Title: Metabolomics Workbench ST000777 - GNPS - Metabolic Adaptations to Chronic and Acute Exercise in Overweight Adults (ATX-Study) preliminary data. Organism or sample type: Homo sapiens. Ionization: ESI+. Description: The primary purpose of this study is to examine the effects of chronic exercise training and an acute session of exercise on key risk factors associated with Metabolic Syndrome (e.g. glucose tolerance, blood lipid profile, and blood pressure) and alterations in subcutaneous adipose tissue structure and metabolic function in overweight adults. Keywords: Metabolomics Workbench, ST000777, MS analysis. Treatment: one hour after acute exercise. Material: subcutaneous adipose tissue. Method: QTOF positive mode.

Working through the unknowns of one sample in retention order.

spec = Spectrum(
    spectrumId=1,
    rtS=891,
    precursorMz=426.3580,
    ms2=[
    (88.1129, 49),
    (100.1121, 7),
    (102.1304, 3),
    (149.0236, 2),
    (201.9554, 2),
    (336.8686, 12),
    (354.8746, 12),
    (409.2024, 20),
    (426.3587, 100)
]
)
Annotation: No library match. No confident formula. Small ions: 100.1121 C6H14N+, 88.1129 C5H14N+.

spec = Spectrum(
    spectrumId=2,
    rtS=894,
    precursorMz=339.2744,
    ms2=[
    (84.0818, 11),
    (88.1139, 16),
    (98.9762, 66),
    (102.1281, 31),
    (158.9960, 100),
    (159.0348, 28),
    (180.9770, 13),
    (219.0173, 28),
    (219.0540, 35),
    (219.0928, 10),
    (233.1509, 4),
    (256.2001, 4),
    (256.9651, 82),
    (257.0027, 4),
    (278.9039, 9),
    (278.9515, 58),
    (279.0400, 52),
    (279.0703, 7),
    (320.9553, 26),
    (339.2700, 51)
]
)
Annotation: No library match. No confident formula. Small ions: 102.1281 C6H16N+, 84.0818 C5H10N+.

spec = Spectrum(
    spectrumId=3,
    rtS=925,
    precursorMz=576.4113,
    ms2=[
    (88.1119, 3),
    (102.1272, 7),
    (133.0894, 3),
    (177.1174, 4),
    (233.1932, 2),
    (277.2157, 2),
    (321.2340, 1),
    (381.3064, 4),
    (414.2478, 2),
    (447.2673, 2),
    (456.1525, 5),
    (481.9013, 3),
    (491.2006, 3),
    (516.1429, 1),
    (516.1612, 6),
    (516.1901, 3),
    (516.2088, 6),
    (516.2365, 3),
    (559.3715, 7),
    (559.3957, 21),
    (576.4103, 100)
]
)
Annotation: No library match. No confident formula. Small ions: 102.1272 C6H16N+, 88.1119 C5H14N+.

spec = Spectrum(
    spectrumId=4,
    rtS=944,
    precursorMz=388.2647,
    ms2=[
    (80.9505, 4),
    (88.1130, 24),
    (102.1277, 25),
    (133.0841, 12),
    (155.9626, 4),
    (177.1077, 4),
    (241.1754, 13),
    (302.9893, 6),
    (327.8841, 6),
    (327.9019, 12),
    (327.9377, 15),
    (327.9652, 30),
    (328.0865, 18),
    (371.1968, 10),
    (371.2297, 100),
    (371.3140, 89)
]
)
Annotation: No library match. No confident formula. Small ions: 102.1277 C6H16N+, 88.1130 C5H14N+.

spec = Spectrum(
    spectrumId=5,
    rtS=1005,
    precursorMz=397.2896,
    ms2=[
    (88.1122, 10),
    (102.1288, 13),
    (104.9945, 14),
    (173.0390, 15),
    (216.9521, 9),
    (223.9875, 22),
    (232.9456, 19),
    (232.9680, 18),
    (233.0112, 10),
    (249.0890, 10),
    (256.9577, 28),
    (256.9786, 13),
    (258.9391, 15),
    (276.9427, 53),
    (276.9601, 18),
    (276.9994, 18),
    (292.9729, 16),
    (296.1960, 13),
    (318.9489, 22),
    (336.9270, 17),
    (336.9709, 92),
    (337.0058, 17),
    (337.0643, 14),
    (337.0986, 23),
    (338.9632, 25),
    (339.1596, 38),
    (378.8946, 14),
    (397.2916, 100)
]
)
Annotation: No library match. No confident formula. Small ions: 102.1288 C6H16N+, 88.1122 C5H14N+.

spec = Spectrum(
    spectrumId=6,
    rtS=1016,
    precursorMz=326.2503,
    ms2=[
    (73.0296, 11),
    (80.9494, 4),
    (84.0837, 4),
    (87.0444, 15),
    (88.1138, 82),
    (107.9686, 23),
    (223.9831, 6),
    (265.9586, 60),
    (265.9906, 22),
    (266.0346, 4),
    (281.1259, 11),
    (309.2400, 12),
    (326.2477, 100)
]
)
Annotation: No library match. No confident formula. Small ions: 87.0444 C4H7O2+, 73.0296 C3H5O2+.

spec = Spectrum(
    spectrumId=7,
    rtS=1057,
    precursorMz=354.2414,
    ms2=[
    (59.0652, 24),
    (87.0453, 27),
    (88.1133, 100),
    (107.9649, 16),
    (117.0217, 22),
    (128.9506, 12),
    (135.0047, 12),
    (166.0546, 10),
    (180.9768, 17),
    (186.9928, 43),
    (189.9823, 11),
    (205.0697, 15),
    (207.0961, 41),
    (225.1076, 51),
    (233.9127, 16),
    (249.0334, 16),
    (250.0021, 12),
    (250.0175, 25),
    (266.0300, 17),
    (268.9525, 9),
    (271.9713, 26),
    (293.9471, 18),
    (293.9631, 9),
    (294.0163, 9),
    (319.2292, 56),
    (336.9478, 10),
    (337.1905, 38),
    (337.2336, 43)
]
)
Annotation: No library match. No confident formula. Small ions: 88.1133 C5H14N+, 87.0453 C4H7O2+.

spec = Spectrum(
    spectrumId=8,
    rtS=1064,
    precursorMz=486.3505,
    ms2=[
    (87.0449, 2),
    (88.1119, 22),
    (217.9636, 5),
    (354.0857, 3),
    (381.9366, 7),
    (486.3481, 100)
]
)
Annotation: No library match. No confident formula. Small ions: 88.1119 C5H14N+, 87.0449 C4H7O2+.

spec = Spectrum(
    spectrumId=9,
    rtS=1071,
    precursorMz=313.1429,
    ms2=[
    (91.0577, 64),
    (149.0238, 100, "C8H5O3+ loss of C11H16O"),
    (164.9139, 10),
    (164.9269, 6),
    (183.0990, 17),
    (184.1107, 4),
    (205.0872, 30, "C12H13O3+ loss of C7H8O"),
    (212.1389, 9),
    (239.0783, 12),
    (240.1521, 7),
    (249.8981, 24),
    (296.1948, 11),
    (313.1414, 90, "C19H21O4+ precursor")
]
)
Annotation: Tentatively Benzyl butyl phthalate, CCCCOC(=O)c1ccccc1C(=O)OCc1ccccc1 or a related isomer (C19H20O4, [M+H]+). Likely class: Benzene and substituted derivatives. A better scan would help confirm this.
Possible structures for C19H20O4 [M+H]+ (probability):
Benzyl butyl phthalate, CCCCOC(=O)c1ccccc1C(=O)OCc1ccccc1 (0.53)
none of these (0.47)

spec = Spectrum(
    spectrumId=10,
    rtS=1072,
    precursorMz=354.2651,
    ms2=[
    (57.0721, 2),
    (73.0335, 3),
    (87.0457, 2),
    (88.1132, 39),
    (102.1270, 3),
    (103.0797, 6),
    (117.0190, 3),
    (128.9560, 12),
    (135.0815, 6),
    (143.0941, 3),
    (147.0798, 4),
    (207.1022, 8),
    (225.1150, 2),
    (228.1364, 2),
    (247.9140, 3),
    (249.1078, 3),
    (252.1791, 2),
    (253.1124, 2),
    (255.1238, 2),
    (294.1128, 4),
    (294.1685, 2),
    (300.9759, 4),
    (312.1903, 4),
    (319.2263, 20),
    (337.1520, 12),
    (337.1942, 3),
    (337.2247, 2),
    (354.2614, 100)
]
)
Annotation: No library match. No confident formula. Small ions: 135.0815 C9H11O+, 102.1270 C6H16N+, 88.1132 C5H14N+.

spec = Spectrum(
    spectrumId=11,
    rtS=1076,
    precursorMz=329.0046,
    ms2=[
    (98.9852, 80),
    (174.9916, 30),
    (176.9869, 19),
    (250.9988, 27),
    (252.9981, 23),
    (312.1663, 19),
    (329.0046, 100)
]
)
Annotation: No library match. Formula candidates: C6H11N4O8P2+ 0.12.

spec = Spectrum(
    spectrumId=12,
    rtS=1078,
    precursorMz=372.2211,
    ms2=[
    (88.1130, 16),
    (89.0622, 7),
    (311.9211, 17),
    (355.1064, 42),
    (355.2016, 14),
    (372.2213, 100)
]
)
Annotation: Ion formula probably C15H34NO9+. A better scan would help confirm this.

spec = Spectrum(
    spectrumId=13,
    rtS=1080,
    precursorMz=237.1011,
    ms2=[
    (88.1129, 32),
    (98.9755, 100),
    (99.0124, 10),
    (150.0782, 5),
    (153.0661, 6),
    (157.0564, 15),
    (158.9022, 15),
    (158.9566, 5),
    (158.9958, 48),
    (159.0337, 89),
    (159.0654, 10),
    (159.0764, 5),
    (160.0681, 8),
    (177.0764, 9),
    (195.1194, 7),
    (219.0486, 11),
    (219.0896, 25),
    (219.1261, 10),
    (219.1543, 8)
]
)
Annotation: Likely metal adduct ion.

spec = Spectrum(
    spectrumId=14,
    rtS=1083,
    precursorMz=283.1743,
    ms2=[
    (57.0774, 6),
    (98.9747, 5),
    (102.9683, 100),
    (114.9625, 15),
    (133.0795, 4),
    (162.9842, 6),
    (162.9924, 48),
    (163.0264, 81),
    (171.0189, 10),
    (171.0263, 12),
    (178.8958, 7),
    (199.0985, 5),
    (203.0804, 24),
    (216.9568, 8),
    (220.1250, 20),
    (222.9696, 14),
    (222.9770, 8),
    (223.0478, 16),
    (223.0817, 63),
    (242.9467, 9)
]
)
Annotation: Ion formula probably C12H27O7+. The call may need more than this one scan. Much of the strong signal is not assigned to this ion.

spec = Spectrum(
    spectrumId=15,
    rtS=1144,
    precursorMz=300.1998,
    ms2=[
    (88.1128, 7),
    (89.0610, 7, "C4H9O2+"),
    (102.1348, 7),
    (133.0910, 21),
    (177.1164, 7),
    (180.9795, 5),
    (283.1747, 100, "C12H27O7+ loss of NH3"),
    (300.2000, 48, "C12H30NO7+ precursor")
]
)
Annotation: Likely Hexaethylene glycol, OCCOCCOCCOCCOCCOCCO or a close isomer (C12H26O7, [M+NH4]+). Likely class: Organooxygen compounds.
Possible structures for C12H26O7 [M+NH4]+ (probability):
Hexaethylene glycol, OCCOCCOCCOCCOCCOCCO (0.47)
none of these (0.53)
